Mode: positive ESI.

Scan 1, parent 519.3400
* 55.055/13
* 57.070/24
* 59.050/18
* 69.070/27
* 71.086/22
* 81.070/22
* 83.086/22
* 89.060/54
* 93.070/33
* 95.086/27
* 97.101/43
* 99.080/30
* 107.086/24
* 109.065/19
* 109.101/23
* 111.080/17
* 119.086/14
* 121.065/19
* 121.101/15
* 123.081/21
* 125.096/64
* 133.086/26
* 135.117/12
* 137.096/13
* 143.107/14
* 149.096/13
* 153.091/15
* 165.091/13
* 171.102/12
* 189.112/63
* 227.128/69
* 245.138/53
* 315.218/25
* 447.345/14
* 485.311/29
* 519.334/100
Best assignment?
By mass alone: 171.102 C9H15O3+, 137.096 C9H13O+, 135.117 C10H15+, 125.096 C8H13O+, 121.101 C9H13+, 119.086 C9H11+, 109.101 C8H13+, 107.086 C8H11+, 97.101 C7H13+, 95.086 C7H11+, 93.070 C7H9+, 89.060 C4H9O2+, 83.086 C6H11+, 81.070 C6H9+, 71.086 C5H11+, 69.070 C5H9+, 59.050 C3H7O+, 57.070 C4H9+, 55.055 C4H7+. tR 4.1 min.

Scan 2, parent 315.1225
* 81.070/1
* 95.049/1
* 95.086/1
* 105.034/17 [C7H5O+ benzoyl]
* 106.037/1
* 149.060/100 [C9H9O2+ (*CCOC(=O)c1ccccc1)]
* 150.063/10
* 167.071/1
Which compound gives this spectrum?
Likely Diethylene glycol dibenzoate, O=C(OCCOCCOC(=O)c1ccccc1)c1ccccc1 (C18H18O5, [M+H]+). Confidence 0.84. tR 4.1 min.
Ranked candidates for C18H18O5 [M+H]+: Diethylene glycol dibenzoate, O=C(OCCOCCOC(=O)c1ccccc1)c1ccccc1, p=84%; not listed, p=16%

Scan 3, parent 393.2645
* 57.070/7 [C4H9+]
* 69.070/5 [C5H9+]
* 71.050/4 [C4H7O+]
* 71.086/8 [C5H11+]
* 81.070/6 [C6H9+]
* 85.065/2 [C5H9O+]
* 93.070/5 [C7H9+]
* 95.049/3 [C6H7O+]
* 95.086/6 [C7H11+]
* 97.065/4 [C6H9O+]
* 99.044/5 [C5H7O2+]
* 99.081/7 [C6H11O+]
* 107.086/8 [C8H11+]
* 109.065/5 [C7H9O+]
* 109.101/7 [C8H13+]
* 111.081/2 [C7H11O+]
* 119.086/4 [C9H11+]
* 121.101/4 [C9H13+]
* 123.081/5
* 125.096/6 [C8H13O+]
* 127.112/4 [C8H15O+]
* 133.101/4 [C10H13+]
* 135.081/6 [C9H11O+]
* 135.117/2 [C10H15+]
* 137.096/4 [C9H13O+]
* 147.117/2 [C11H15+]
* 149.024/10 [C8H5O3+]
* 150.027/6
* 151.112/4 [C10H15O+]
* 155.107/3 [C9H15O2+]
* 163.076/5 [C10H11O2+]
* 163.111/4
* 164.079/2
* 227.201/7 [C14H27O2+]
* 229.144/2 [C12H21O4+]
* 393.263/100 [C23H37O5+ precursor]
What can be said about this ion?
Ion formula probably C23H37O5+. Confidence 0.63. tR 4.1 min.

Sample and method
Source: Homo sapiens
Mass spectrometer: Q Exactive
Run details: extract: ethanol-water (9:1); time: day 2; material: oral cavity swab; method: C18 reverse phase, positive ESI, Q Exactive
Tags: SEED, untargeted metabolomics, fecal
MassIVE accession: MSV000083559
